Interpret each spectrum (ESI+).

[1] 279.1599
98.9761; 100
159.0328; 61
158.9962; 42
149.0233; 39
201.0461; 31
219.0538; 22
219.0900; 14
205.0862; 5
Likely calcium adduct ion: CaC10H27N2O4+. RT = 0.1 min

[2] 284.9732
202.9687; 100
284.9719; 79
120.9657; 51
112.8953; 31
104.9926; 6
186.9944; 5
Likely inorganic or metal-containing ion. RT = 0.4 min

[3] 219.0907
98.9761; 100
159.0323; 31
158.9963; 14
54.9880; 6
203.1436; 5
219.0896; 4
Likely metal adduct ion. RT = 0.1 min

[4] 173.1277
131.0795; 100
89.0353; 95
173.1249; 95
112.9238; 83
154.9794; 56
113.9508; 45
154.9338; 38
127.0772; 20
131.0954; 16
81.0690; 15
No confident formula. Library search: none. RT = 0.2 min

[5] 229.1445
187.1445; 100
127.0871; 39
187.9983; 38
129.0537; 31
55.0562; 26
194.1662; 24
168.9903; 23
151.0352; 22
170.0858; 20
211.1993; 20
Ion formula probably C12H21O4+. This spectrum alone may not be enough to confirm it. RT = 0.2 min

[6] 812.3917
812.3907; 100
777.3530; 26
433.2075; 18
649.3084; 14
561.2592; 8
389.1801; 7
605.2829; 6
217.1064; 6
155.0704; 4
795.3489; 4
Mass differences fit H2O + NH3 to 777.3530. Likely formula C36H58O19 ([M+NH4]+, ion C36H62NO19+). RT = 0.3 min.
Ranked candidates for C36H58O19 [M+NH4]+: O=C(O)CCCCC(=O)OCCOCCOC(=O)CCCCC(=O)OCCOCCOC(=O)CCCCC(=O)OCCOCCOC(=O)CCCCC(=O)O (in silico): 0.22; something else: 0.78

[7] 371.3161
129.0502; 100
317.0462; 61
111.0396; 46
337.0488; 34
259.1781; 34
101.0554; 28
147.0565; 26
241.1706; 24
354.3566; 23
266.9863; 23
Ion formula probably C22H43O4+. Some main peaks are unassigned, so the spectrum may be mixed. RT = 0.3 min

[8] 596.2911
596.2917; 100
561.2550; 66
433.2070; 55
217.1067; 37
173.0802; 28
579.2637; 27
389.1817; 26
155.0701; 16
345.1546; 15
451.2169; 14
Mass differences fit NH3 to 579.2637, H2O + NH3 to 561.2550. Ion formula probably C26H46NO14+. RT = 0.3 min.
Ranked candidates for C26H42O14 [M+NH4]+: O=C(O)CCCCC(=O)OCCOCCOC(=O)CCCCC(=O)OCCOCCOC(=O)CCCCC(=O)O (in silico): 0.22; something else: 0.78

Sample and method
Organism: Homo sapiens
Study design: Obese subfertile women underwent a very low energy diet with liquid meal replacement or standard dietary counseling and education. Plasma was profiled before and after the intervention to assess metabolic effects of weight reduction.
This injection: material: plasma
Project: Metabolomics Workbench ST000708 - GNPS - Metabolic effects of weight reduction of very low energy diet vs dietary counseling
Keywords: Metabolomics Workbench, ST000708, MS analysis
